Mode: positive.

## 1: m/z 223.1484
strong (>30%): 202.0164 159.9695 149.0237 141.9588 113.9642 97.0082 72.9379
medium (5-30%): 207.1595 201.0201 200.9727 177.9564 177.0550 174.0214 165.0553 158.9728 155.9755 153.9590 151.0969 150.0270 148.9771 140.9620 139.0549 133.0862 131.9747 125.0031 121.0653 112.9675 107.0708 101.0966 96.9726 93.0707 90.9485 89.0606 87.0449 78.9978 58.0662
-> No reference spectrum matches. No confident formula. It comes off at 8.4 min. Collision energy 30.

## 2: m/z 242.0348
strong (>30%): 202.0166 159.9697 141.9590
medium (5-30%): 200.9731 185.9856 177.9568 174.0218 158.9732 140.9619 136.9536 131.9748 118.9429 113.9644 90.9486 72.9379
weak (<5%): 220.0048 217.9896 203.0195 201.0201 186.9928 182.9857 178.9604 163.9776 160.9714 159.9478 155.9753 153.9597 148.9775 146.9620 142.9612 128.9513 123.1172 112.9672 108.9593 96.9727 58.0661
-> Likely inorganic or metal-containing ion. Confidence 0.80. It comes off at 8.6 min. Collision energy 30.

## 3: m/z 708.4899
strong (>30%): 277.2166 [C18H29O2+ from *CCOCCOc1ccc(C(C)(C)CC(C)(C)C)cc1] 233.1904 [C16H25O+ from *CCOc1ccc(C(C)(C)CC(C)(C)C)cc1] 133.0864 [C6H13O3+ from *CCOCCOCCO] 89.0606 [C4H9O2+ from *CCOCCO] 57.0708 [C4H9+ from *C(C)(C)C]
medium (5-30%): 278.2194 234.1940 177.1126 [C8H17O4+ from *CCOCCOCCOCCO] 165.0912 [C10H13O2+] 149.0966 [C10H13O+] 147.0809 [C10H11O+] 131.0709 [C6H11O3+] 121.0654 [C8H9O+] 87.0450 [C4H7O2+]
weak (<5%): 654.9078 617.0731 321.2403 259.2073 221.1388 209.1174 [C12H17O3+] 193.1236 191.1070 177.1269 175.0975 167.1066 163.1120 149.1174 148.0841 135.0810 134.0897 122.0681 107.0706 93.0706 90.0640 73.0655 58.0742
-> Likely Octoxynol-11, CC(C)(C)CC(C)(C)c1ccc(OCCOCCOCCOCCOCCOCCOCCOCCOCCOCCOCCO)cc1 (C36H66O12, [M+NH4]+). Confidence 0.76. It comes off at 8.5 min. Collision energy 30.
Candidates for C36H66O12 [M+NH4]+, with the chance of each: 76% Octoxynol-11, CC(C)(C)CC(C)(C)c1ccc(OCCOCCOCCOCCOCCOCCOCCOCCOCCOCCOCCO)cc1 | 3% CCCCCCCCc1ccc(OCCOCCOCCOCCOCCOCCOCCOCCOCCOCCOCCO)cc1 | 21% other

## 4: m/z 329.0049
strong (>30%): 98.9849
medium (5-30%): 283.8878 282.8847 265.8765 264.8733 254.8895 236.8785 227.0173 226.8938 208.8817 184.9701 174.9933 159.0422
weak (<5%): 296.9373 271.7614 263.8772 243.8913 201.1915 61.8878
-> Likely inorganic or metal-containing ion. Confidence 0.80. It comes off at 8.5 min. Collision energy 30.

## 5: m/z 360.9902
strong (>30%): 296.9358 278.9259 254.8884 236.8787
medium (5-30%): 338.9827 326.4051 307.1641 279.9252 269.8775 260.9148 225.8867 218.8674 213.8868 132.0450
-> Likely inorganic or metal-containing ion. Confidence 0.80. It comes off at 8.4 min. Collision energy 30.

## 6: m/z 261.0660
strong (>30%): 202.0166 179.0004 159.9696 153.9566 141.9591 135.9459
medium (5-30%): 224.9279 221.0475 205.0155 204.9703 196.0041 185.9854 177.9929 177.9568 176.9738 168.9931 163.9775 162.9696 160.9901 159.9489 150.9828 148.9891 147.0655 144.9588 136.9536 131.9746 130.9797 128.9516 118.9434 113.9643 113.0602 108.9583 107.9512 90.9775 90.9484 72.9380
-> Probably not a sample metabolite as such: iron adduct ion, FeC9H19NO4+. Confidence 0.83. It comes off at 8.7 min. Collision energy 30.

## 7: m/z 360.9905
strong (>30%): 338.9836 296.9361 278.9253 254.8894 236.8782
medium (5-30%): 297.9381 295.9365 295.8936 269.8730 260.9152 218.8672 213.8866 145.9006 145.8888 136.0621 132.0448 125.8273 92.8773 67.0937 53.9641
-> Likely inorganic or metal-containing ion. Confidence 0.80. It comes off at 8.7 min. Collision energy 30.

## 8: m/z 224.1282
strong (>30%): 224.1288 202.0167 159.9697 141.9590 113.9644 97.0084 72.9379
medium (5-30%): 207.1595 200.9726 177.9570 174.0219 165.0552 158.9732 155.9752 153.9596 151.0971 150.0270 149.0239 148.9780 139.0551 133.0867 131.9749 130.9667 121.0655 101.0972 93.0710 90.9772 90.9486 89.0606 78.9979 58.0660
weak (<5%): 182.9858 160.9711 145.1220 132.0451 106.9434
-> Best ion formula, uncertain: C12H18NO3+. This spectrum alone may not be enough to confirm it. Some main peaks are unassigned, so the spectrum may be mixed. It comes off at 8.7 min. Collision energy 30.

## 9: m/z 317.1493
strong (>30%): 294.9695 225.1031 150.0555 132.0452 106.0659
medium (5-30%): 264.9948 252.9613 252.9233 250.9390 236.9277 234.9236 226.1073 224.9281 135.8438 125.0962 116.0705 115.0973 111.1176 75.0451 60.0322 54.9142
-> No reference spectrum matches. No confident formula. It comes off at 8.7 min. Collision energy 30.

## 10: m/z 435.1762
strong (>30%): 132.0446 [C8H6NO+] 93.0555 [C3H9O3+] 75.0449 [C3H7O2+] 57.0344 [C3H5O+]
medium (5-30%): 428.9081 352.8479 306.8195 269.0923 [C15H13N2O3+] 225.1014 180.9417 145.8240 106.0657 [C7H8N+] 90.9771 89.0605 [C4H9O2+]
-> Best ion formula, uncertain: C21H27N2O8+. Confidence 0.63. It comes off at 8.3 min. Collision energy 30.
Candidates for C21H26N2O8 [M+H]+, with the chance of each: 18% O=C(Nc1ccc(Cc2ccc(NC(=O)OCC(O)CO)cc2)cc1)OCC(O)CO (in silico) | 82% other

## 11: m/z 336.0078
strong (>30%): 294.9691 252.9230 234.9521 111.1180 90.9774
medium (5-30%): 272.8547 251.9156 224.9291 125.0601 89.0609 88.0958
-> Likely inorganic or metal-containing ion. Confidence 0.80. It comes off at 8.8 min. Collision energy 30.

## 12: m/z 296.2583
strong (>30%): 250.9371 233.2272 [C17H29+ (CH5NO2 lost)] 232.9277 222.9619 152.9980 135.1173 [C10H15+] 121.1016 [C9H13+] 109.1019 [C8H13+] 107.0863 [C8H11+] 95.0863 [C7H11+] 90.9773 83.0865 [C6H11+] 81.0709 [C6H9+]
medium (5-30%): 261.2213 [C18H29O+ (H2O + NH3 lost)] 243.2106 [C18H27+ (2 H2O + NH3 lost)] 214.9187 204.9340 181.9897 179.0514 167.1441 [C11H19O+] 149.1329 [C11H17+] 132.0446 93.0708 [C7H9+] 88.0786 69.0705 [C5H9+] 57.0706 [C4H9+]
-> Best ion formula, uncertain: C18H34NO2+. Confidence 0.85. It comes off at 8.6 min. Collision energy 30.

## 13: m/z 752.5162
strong (>30%): 277.2168 [C18H29O2+ from *CCOCCOc1ccc(C(C)(C)CC(C)(C)C)cc1] 233.1904 [C16H25O+ from *CCOc1ccc(C(C)(C)CC(C)(C)C)cc1] 133.0864 [C6H13O3+ from *CCOCCOCCO] 89.0606 [C4H9O2+ from *CCOCCO] 57.0708 [C4H9+ from *C(C)(C)C]
medium (5-30%): 278.2206 177.1129 [C8H17O4+ from *CCOCCOCCOCCO] 165.0915 [C10H13O2+] 149.0966 [C10H13O+] 147.0807 [C10H11O+] 131.0706 [C6H11O3+] 121.0654 [C8H9O+] 87.0450 [C4H7O2+]
weak (<5%): 321.2430 275.2357 259.2054 234.1935 211.1336 209.1178 [C12H17O3+] 193.1228 191.1071 177.1275 175.0974 [C8H15O4+] 167.1071 166.0943 163.1125 149.1174 [C7H17O3+] 135.0812 134.0896 119.0864 117.0916 107.0711 90.0638 73.0657 69.0706 58.0741
-> Likely CC(C)(C)CC(C)(C)c1ccc(OCCOCCOCCOCCOCCOCCOCCOCCOCCOCCOCCOCCO)cc1 (C38H70O13, [M+NH4]+). Confidence 0.75. It comes off at 8.5 min. Collision energy 30.
Candidates for C38H70O13 [M+NH4]+, with the chance of each: 75% CC(C)(C)CC(C)(C)c1ccc(OCCOCCOCCOCCOCCOCCOCCOCCOCCOCCOCCOCCO)cc1 | 4% CCCCCCCCc1ccc(OCCOCCOCCOCCOCCOCCOCCOCCOCCOCCOCCOCCO)cc1 | 21% other

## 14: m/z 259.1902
strong (>30%): 174.9855 147.0656 [C6H11O4+] 129.0552 [C6H9O3+] 111.0450 [C6H7O2+] 101.0606 [C5H9O2+]
medium (5-30%): 236.9495 217.0326 185.1173 [C10H17O3+ (C4H10O lost)] 184.9705 172.9534 157.9751 156.9744 139.9639 113.0606 [C6H9O2+] 57.0708 [C4H9+]
weak (<5%): 207.9840 130.0590 110.0498 83.0497 [C5H7O+] 82.0878 57.0332
-> [M+H]+ of C14H26O4; best candidate, uncertain: dibutyladipate, CCCCOC(=O)CCCCC(=O)OCCCC. Class: Fatty Acyls. Confidence 0.53. It comes off at 8.7 min. Collision energy 30.
Candidates for C14H26O4 [M+H]+, with the chance of each: 53% dibutyladipate, CCCCOC(=O)CCCCC(=O)OCCCC | 19% Diisobutyl adipate, CC(C)COC(=O)CCCCC(=O)OCC(C)C | 28% other

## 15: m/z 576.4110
strong (>30%): 278.2201 133.0865 [C6H13O3+ from *CCOCCOCCO] 89.0606 [C4H9O2+ from *CCOCCO] 57.0708 [C4H9+ from *C(C)(C)C]
medium (5-30%): 279.2234 277.2168 [C18H29O2+ from *CCOCCOc1ccc(C(C)(C)CC(C)(C)C)cc1] 234.1939 233.1903 [C16H25O+ from *CCOc1ccc(C(C)(C)CC(C)(C)C)cc1] 210.1211 209.1180 [C12H17O3+] 178.1166 177.1129 [C8H17O4+ from *CCOCCOCCOCCO] 166.0950 165.0917 [C10H13O2+] 149.1177 [C7H17O3+] 148.0843 147.0808 [C10H11O+] 134.0898 122.0687 121.0654 [C8H9O+] 90.0639 87.0451 [C4H7O2+] 58.0742
weak (<5%): 448.2620 322.2468 235.1974 221.1395 175.0969 167.0964 163.1125 149.0970 135.0909 131.0714 [C6H11O3+] 107.0710 [C4H11O3+ from *OCCOCCO] 91.0647 69.0707
-> Likely Anapoe-X-114, CC(C)(C)CC(C)(C)c1ccc(OCCOCCOCCOCCOCCOCCOCCOCCO)cc1 (C30H54O9, [M+NH4]+). Confidence 0.70. It comes off at 8.7 min. Collision energy 30.
Candidates for C30H54O9 [M+NH4]+, with the chance of each: 70% Anapoe-X-114, CC(C)(C)CC(C)(C)c1ccc(OCCOCCOCCOCCOCCOCCOCCOCCO)cc1 | 30% other

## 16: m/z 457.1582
strong (>30%): 457.1587 [precursor]
medium (5-30%): 284.1158 [C16H16N2O3+•] 147.0647 [C6H11O4+] 130.9930
-> C21H26N2NaO8+; most likely C21H26N2O8 as [M+Na]+. No structure assigned. Another ion of the same compound would help confirm this. Confidence 0.88. It comes off at 8.6 min. Collision energy 30.

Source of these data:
Study organism: Reticulitermes speratus
Instrument: Q Exactive
Run details: organism: Reticulitermes speratus; tissue: Primary king midgut content; sex: male; isolate: PKMC_MT548
